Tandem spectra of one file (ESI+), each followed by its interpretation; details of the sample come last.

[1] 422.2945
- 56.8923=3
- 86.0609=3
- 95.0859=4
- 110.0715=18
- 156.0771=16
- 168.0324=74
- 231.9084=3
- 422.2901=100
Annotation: Small ions: 156.0771 C6H10N3O2+, 110.0715 C5H8N3+. Elutes at 323 s.

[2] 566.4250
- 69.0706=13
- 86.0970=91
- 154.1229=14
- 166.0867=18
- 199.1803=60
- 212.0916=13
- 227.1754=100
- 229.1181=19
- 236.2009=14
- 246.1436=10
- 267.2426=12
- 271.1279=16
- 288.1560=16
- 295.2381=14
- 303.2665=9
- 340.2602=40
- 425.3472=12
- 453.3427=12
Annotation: [M+H]+ of C30H55N5O5; a weak lead is Viscumamide, CCC(C)C1NC(=O)C(CC(C)C)NC(=O)C(C(C)CC)NC(=O)C(CC(C)C)NC(=O)C(CC(C)C)NC1=O or something close to it. Likely class: Carboxylic acids and derivatives. Estimated probability 0.51. Elutes at 324 s.
Fragment ions: 69.0706 = C5H9+; 86.0970 = C5H12N+; 154.1229 = C9H16NO+; 166.0867 = C9H12NO2+; 199.1803 = C11H23N2O+; 212.0916 = C10H14NO4+; 227.1754 = C12H23N2O2+; 229.1181 = C10H17N2O4+; 236.2009 = C15H26NO+; 267.2426 = C16H31N2O+; 271.1279 = C10H17N5O4+•; 288.1560 = C12H22N3O5+; 295.2381 = C17H31N2O2+; 340.2602 = C18H34N3O3+; 453.3427 = C24H45N4O4+
Candidates for C30H55N5O5 [M+H]+, with the chance of each: CC(C)CC1NC(=O)C(CC(C)C)NC(=O)C(CC(C)C)NC(=O)C(CC(C)C)NC(=O)C(CC(C)C)NC1=O (0.30); Viscumamide, CCC(C)C1NC(=O)C(CC(C)C)NC(=O)C(C(C)CC)NC(=O)C(CC(C)C)NC(=O)C(CC(C)C)NC1=O (0.15); Clavatustide C, CCC(C)C1NC(=O)C(CC(C)C)NC(=O)C(CC(C)C)NC(=O)C(CC(C)C)NC(=O)C(C(C)CC)NC1=O (0.08); not listed (0.47)

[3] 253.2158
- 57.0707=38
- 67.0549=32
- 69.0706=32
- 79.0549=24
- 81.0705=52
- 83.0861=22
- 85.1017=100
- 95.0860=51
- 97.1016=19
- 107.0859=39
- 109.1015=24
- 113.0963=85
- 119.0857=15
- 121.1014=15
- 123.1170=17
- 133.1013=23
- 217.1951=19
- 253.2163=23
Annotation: [M+H-H2O]+ of C16H30O3; best candidate, uncertain: 10-keto palmitic acid, CCCCCCC(=O)CCCCCCCCC(=O)O. Likely class: Fatty Acyls. Estimated probability 0.58. Elutes at 324 s.
Fragment ions: 57.0707 = C4H9+; 67.0549 = C5H7+; 69.0706 = C5H9+; 79.0549 = C6H7+; 81.0705 = C6H9+; 83.0861 = C6H11+; 85.1017 = C6H13+; 95.0860 = C7H11+; 97.1016 = C7H13+; 107.0859 = C8H11+; 109.1015 = C8H13+; 113.0963 = C7H13O+; 119.0857 = C9H11+; 121.1014 = C9H13+; 123.1170 = C9H15+; 133.1013 = C10H13+; 217.1951 = C16H25+ loss of 2 H2O; 253.2163 = C16H29O2+ precursor
Candidates for C16H30O3 [M+H-H2O]+, with the chance of each: 10-keto palmitic acid, CCCCCCC(=O)CCCCCCCCC(=O)O (0.58); not listed (0.42)

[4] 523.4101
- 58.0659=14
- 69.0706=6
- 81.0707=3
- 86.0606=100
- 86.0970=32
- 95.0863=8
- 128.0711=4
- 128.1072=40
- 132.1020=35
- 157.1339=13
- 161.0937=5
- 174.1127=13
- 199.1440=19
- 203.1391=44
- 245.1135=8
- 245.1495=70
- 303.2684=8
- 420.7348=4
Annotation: Tentative composition C30H55N2O5+. This ion alone may not settle the call. Estimated probability 0.83. Elutes at 326 s.
Fragment ions: 58.0659 = C3H8N+; 69.0706 = C5H9+; 86.0606 = C4H8NO+; 86.0970 = C5H12N+; 95.0863 = C7H11+; 128.0711 = C6H10NO2+; 128.1072 = C7H14NO+; 132.1020 = C6H14NO2+; 157.1339 = C8H17N2O+; 174.1127 = C8H16NO3+; 199.1440 = C10H19N2O2+; 203.1391 = C9H19N2O3+; 245.1135 = C10H17N2O5+; 245.1495 = C11H21N2O4+; 303.2684 = C21H35O+

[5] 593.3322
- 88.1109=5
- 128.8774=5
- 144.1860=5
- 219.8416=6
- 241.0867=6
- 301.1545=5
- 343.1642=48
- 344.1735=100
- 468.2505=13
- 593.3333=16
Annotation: Ion C33H45N4O6+, likely [M+H]+ of C33H44N4O6; structure open. Likely class: Tetrapyrroles and derivatives. Estimated probability 0.71. Elutes at 328 s.
Fragment ions: 241.0867 = C15H13O3+; 301.1545 = C17H21N2O3+; 344.1735 = C19H24N2O4+•; 468.2505 = C26H34N3O5+; 593.3333 = C33H45N4O6+ precursor
Candidates for C33H44N4O6 [M+H]+, with the chance of each: CCC1=C(C)C(Cc2[nH]c(C=C3N=C(CC4NC(=O)C(C)C4CC)C(C)=C3CCC(=O)O)c(CCC(=O)O)c2C)NC1=O (in silico) (0.16); not listed (0.84)

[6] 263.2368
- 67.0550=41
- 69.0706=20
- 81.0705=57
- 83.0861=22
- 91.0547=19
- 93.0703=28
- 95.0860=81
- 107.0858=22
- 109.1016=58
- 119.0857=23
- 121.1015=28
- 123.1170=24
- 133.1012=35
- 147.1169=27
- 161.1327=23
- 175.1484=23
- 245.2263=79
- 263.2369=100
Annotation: Composition C18H31O+; not identified further. Likely class: Fatty Acyls. Estimated probability 1.00. Elutes at 328 s.
Fragment ions: 67.0550 = C5H7+; 69.0706 = C5H9+; 81.0705 = C6H9+; 83.0861 = C6H11+; 91.0547 = C7H7+; 93.0703 = C7H9+; 95.0860 = C7H11+; 107.0858 = C8H11+; 109.1016 = C8H13+; 119.0857 = C9H11+; 121.1015 = C9H13+; 123.1170 = C9H15+; 133.1012 = C10H13+; 147.1169 = C11H15+; 161.1327 = C12H17+; 175.1484 = C13H19+ loss of C5H12O; 245.2263 = C18H29+ loss of H2O; 263.2369 = C18H31O+ precursor

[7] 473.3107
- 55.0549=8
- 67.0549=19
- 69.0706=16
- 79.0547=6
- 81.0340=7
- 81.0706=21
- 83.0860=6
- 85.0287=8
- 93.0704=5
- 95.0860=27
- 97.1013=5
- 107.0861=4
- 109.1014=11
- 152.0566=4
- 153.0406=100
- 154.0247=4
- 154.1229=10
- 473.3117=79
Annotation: Small ions: 154.1229 C9H16NO+, 109.1014 C8H13+, 95.0860 C7H11+, 85.0287 C4H5O2+, 83.0860 C6H11+, 81.0706 C6H9+, 81.0340 C5H5O+, 79.0547 C6H7+, 67.0549 C5H7+. Elutes at 329 s.

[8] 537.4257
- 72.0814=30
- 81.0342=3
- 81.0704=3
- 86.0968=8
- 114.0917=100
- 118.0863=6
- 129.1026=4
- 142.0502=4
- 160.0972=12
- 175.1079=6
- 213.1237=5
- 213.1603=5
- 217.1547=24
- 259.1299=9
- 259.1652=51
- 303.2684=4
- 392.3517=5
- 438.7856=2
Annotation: Formula candidates: C31H57N2O5+ 0.86. If C31H57N2O5+: assigned ions: 392.3517 C25H46NO2+, 259.1652 C12H23N2O4+, 259.1299 C11H19N2O5+, 217.1547 C10H21N2O3+, 213.1603 C11H21N2O2+, 213.1237 C10H17N2O3+, 175.1079 C7H15N2O3+, 160.0972 C7H14NO3+, 142.0502 C6H8NO3+, 118.0863 C5H12NO2+, 114.0917 C6H12NO+, 86.0968 C5H12N+, 72.0814 C4H10N+. Elutes at 331 s.

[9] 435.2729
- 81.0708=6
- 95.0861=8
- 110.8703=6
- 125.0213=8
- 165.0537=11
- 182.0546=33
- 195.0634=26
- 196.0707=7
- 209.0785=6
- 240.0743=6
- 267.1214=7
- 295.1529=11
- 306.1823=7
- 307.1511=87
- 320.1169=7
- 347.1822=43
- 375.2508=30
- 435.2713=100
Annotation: Ion C23H40NaO6+, likely [M+Na]+ of C23H40O6; structure open. Estimated probability 0.90. Elutes at 332 s.
Fragment ions: 81.0708 = C6H9+; 95.0861 = C7H11+; 125.0213 = C4H6NaO3+; 195.0634 = C8H12NaO4+; 209.0785 = C9H14NaO4+; 267.1214 = C12H20NaO5+; 295.1529 = C14H24NaO5+; 307.1511 = C15H24NaO5+; 347.1822 = C18H28NaO5+ loss of C5H12O; 375.2508 = C21H36NaO4+ loss of C2H4O2; 435.2713 = C23H40NaO6+ precursor

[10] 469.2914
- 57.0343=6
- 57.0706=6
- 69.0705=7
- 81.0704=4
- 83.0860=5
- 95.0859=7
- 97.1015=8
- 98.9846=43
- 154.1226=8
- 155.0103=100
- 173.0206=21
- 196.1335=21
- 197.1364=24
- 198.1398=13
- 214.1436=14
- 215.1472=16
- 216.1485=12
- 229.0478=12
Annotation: A weak lead: LPG O-16:1, C22H45O8P, [M+H]+. Estimated probability 0.64. Elutes at 332 s.
Fragment ions: 57.0343 = C3H5O+; 57.0706 = C4H9+; 69.0705 = C5H9+; 81.0704 = C6H9+; 83.0860 = C6H11+; 95.0859 = C7H11+; 97.1015 = C7H13+; 98.9846 = H4O4P+; 155.0103 = C3H8O5P+; 173.0206 = C3H10O6P+; 198.1398 = C15H18+•; 229.0478 = C6H14O7P+

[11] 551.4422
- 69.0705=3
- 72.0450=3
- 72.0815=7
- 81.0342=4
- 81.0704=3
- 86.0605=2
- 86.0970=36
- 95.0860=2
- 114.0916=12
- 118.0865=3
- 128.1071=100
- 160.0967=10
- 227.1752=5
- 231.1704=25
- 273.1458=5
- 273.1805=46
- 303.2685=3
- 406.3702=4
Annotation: Formula candidates: C32H59N2O5+ 0.51. If C32H59N2O5+: fragment formulas: 273.1805 C13H25N2O4+, 273.1458 C12H21N2O5+, 231.1704 C11H23N2O3+, 227.1752 C12H23N2O2+, 160.0967 C7H14NO3+, 128.1071 C7H14NO+, 114.0916 C6H12NO+, 86.0970 C5H12N+, 72.0815 C4H10N+. Elutes at 336 s.

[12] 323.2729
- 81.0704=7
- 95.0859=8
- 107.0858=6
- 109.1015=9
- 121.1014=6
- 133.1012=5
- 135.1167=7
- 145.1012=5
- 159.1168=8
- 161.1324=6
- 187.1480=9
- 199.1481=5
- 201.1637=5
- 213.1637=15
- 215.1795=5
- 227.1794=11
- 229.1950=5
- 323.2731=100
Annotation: Composition C24H35+; not identified further. This scan alone may not settle the call. Estimated probability 0.92. Elutes at 338 s.
Fragment ions: 81.0704 = C6H9+; 95.0859 = C7H11+; 107.0858 = C8H11+; 109.1015 = C8H13+; 121.1014 = C9H13+; 133.1012 = C10H13+; 135.1167 = C10H15+; 145.1012 = C11H13+; 159.1168 = C12H15+; 161.1324 = C12H17+; 187.1480 = C14H19+; 199.1481 = C15H19+; 201.1637 = C15H21+; 213.1637 = C16H21+; 215.1795 = C16H23+; 227.1794 = C17H23+ loss of C7H12; 229.1950 = C17H25+ loss of C7H10; 323.2731 = C24H35+ precursor

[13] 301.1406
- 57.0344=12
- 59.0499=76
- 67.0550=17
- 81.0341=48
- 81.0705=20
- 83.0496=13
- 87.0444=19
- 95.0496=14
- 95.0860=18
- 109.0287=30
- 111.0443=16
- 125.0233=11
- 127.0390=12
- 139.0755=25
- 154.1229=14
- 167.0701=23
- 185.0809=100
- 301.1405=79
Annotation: Tentative composition C16H22NaO4+. This scan alone may not settle the call. Estimated probability 0.80. Elutes at 338 s.
Fragment ions: 57.0344 = C3H5O+; 59.0499 = C3H7O+; 67.0550 = C5H7+; 81.0341 = C5H5O+; 81.0705 = C6H9+; 83.0496 = C5H7O+; 87.0444 = C4H7O2+; 95.0496 = C6H7O+; 95.0860 = C7H11+; 109.0287 = C6H5O2+; 111.0443 = C6H7O2+; 125.0233 = C6H5O3+; 127.0390 = C6H7O3+; 139.0755 = C8H11O2+; 167.0701 = C9H11O3+; 185.0809 = C9H13O4+; 301.1405 = C16H22NaO4+ precursor

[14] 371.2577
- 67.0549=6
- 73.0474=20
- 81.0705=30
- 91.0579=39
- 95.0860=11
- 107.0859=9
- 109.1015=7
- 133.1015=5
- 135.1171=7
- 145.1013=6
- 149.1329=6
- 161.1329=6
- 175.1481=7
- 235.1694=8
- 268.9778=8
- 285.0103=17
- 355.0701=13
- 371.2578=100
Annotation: Tentative composition C24H35O3+. Estimated probability 0.78. Elutes at 338 s.
Fragment ions: 67.0549 = C5H7+; 81.0705 = C6H9+; 95.0860 = C7H11+; 107.0859 = C8H11+; 109.1015 = C8H13+; 133.1015 = C10H13+; 135.1171 = C10H15+; 145.1013 = C11H13+; 149.1329 = C11H17+; 161.1329 = C12H17+; 175.1481 = C13H19+; 235.1694 = C15H23O2+; 371.2578 = C24H35O3+ precursor

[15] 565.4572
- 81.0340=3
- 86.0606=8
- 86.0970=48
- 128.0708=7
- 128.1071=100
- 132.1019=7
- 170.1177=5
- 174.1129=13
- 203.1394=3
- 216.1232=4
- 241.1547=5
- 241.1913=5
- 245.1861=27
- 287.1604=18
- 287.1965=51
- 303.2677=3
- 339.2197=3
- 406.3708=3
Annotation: Formula candidates: C33H61N2O5+ 0.86. If C33H61N2O5+: fragment formulas: 287.1965 C14H27N2O4+, 287.1604 C13H23N2O5+, 245.1861 C12H25N2O3+, 241.1913 C13H25N2O2+, 241.1547 C12H21N2O3+, 216.1232 C10H18NO4+, 174.1129 C8H16NO3+, 170.1177 C9H16NO2+, 132.1019 C6H14NO2+, 128.1071 C7H14NO+, 128.0708 C6H10NO2+, 86.0970 C5H12N+, 86.0606 C4H8NO+. Elutes at 345 s.

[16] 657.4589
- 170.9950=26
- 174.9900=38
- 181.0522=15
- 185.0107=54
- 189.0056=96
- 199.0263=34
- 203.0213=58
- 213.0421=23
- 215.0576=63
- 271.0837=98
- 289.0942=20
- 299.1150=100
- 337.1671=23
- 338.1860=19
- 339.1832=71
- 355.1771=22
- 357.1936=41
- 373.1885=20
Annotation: Formula candidates: C35H66N2O7P+ 0.44. Elutes at 346 s.

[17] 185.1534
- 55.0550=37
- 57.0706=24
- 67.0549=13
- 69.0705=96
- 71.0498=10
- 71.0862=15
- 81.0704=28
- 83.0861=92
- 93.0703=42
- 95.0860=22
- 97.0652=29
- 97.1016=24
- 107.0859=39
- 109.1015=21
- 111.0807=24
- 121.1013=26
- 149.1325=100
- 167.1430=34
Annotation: Likely delta-Undecalactone, CCCCCCC1CCCC(=O)O1 or a close isomer (C11H20O2, [M+H]+). Estimated probability 0.80. Elutes at 348 s.
Fragment ions: 55.0550 = C4H7+; 57.0706 = C4H9+; 67.0549 = C5H7+; 69.0705 = C5H9+; 71.0498 = C4H7O+; 71.0862 = C5H11+; 81.0704 = C6H9+; 83.0861 = C6H11+; 93.0703 = C7H9+ loss of C4H12O2; 95.0860 = C7H11+ loss of C4H10O2; 97.0652 = C6H9O+ loss of C5H12O; 97.1016 = C7H13+ loss of C4H8O2; 107.0859 = C8H11+ loss of C3H10O2; 109.1015 = C8H13+ loss of C3H8O2; 111.0807 = C7H11O+ loss of C4H10O; 121.1013 = C9H13+ loss of C2H8O2; 149.1325 = C11H17+ loss of 2 H2O; 167.1430 = C11H19O+ loss of H2O
Candidates, with the chance of each: delta-Undecalactone, CCCCCCC1CCCC(=O)O1 as [M+H]+ (0.18); 11-hydroxyundecanoic acid, O=C(O)CCCCCCCCCCO as [M+H-H2O]+ (0.06); CCCCCCC1(C)CCC(=O)O1 as [M+H]+ (0.04); not listed (0.72)

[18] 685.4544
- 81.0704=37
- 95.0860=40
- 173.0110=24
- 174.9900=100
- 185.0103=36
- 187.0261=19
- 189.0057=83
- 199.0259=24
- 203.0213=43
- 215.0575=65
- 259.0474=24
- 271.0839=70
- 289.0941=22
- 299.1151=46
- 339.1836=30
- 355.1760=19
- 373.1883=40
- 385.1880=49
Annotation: Small ions: 95.0860 C7H11+, 81.0704 C6H9+. Formula candidates: C36H66N2O8P+ 0.15. Elutes at 348 s.

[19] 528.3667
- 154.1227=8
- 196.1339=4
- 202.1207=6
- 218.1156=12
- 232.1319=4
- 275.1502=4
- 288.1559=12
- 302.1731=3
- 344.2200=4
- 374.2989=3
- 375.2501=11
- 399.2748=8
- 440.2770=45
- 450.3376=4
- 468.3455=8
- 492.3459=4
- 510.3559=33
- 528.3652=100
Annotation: Precursor loses H2O to 510.3559, C2H4O2 to 468.3455. Small ions: 154.1227 C9H16NO+. Formula candidates: C30H51NNaO5+ 0.12. Elutes at 350 s.

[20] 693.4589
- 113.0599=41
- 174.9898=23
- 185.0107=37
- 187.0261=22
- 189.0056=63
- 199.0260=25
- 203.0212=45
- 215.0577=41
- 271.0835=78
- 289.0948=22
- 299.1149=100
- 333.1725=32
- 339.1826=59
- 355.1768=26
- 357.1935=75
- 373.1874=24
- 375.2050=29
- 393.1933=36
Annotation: Small ions: 113.0599 C6H9O2+. Elutes at 351 s.

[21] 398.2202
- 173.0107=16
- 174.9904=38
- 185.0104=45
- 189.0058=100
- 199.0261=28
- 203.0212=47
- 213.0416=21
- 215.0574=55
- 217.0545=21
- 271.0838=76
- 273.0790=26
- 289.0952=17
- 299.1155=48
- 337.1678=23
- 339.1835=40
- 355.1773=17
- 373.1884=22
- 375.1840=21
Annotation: No annotation. Elutes at 352 s.

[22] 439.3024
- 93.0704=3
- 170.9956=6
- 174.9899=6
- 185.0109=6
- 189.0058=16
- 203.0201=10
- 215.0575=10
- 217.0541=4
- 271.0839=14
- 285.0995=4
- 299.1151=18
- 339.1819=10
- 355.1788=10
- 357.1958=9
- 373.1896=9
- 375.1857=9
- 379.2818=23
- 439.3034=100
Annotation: Precursor loses C2H4O2 to 379.2818. Small ions: 93.0704 C7H9+. Elutes at 352 s.

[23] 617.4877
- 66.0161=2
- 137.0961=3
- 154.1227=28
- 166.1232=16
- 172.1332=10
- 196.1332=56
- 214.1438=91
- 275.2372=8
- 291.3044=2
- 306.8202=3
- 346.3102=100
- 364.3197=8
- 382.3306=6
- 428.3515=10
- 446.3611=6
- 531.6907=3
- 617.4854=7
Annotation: Small ions: 172.1332 C9H18NO2+, 166.1232 C10H16NO+, 154.1227 C9H16NO+. Elutes at 355 s.

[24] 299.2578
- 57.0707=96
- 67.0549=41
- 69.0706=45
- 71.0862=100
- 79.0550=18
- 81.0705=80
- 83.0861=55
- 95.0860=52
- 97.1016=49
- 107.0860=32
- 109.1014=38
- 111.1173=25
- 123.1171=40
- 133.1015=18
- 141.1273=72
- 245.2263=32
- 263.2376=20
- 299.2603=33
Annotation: Ion C18H35O3+, likely [M+H]+ of C18H34O3; structure open. Likely class: Fatty Acyls. Estimated probability 0.83. Elutes at 356 s.
Fragment ions: 57.0707 = C4H9+; 67.0549 = C5H7+; 69.0706 = C5H9+; 71.0862 = C5H11+; 79.0550 = C6H7+; 81.0705 = C6H9+; 83.0861 = C6H11+; 95.0860 = C7H11+; 97.1016 = C7H13+; 107.0860 = C8H11+; 109.1014 = C8H13+; 111.1173 = C8H15+; 123.1171 = C9H15+; 133.1015 = C10H13+; 141.1273 = C9H17O+; 245.2263 = C18H29+ loss of 3 H2O; 263.2376 = C18H31O+ loss of 2 H2O; 299.2603 = C18H35O3+ precursor
Candidates for C18H34O3 [M+H]+, with the chance of each: 9-Oxooctadecanoic acid, CCCCCCCCCC(=O)CCCCCCCC(=O)O (0.30); 10-Oxooctadecanoic acid, CCCCCCCCC(=O)CCCCCCCCC(=O)O (0.05); FA 18:1+1O, CCCCCCCCC1OC1CCCCCCCC(=O)O (0.04); not listed (0.61)

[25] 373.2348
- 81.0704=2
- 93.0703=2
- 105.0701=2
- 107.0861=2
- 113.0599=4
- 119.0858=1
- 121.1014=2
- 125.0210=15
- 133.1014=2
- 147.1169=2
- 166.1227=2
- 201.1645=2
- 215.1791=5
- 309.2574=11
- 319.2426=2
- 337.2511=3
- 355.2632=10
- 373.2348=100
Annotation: Tentative composition C21H34NaO4+. Likely class: Steroids and steroid derivatives. This scan alone may not settle the call. Estimated probability 0.68. Elutes at 357 s.
Fragment ions: 81.0704 = C6H9+; 93.0703 = C7H9+; 105.0701 = C8H9+; 107.0861 = C8H11+; 113.0599 = C6H9O2+; 119.0858 = C9H11+; 121.1014 = C9H13+; 125.0210 = C4H6NaO3+; 133.1014 = C10H13+; 147.1169 = C11H15+; 201.1645 = C15H21+; 215.1791 = C16H23+; 373.2348 = C21H34NaO4+ precursor
Candidates for C21H34O4 [M+Na]+, with the chance of each: Tetrahydrocorticosterone, CC12CC(O)C3C(CCC4CC(O)CCC43C)C1CCC2C(=O)CO (0.20); not listed (0.80)

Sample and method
Organism: Homo sapiens
Mass spectrometer: Q Exactive
Study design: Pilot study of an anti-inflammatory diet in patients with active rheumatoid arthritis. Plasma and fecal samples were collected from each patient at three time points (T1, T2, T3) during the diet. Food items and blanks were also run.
Run details: extract: methanol-water (1:1); time: visit T3; method: C18 reverse phase, ESI positive, Q Exactive; material: feces; clinical group: rheumatoid arthritis; treatment: anti-inflammatory diet
Data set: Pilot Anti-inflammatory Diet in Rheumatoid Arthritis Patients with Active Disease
Keywords: rheumatoid arthritis, diet
Repository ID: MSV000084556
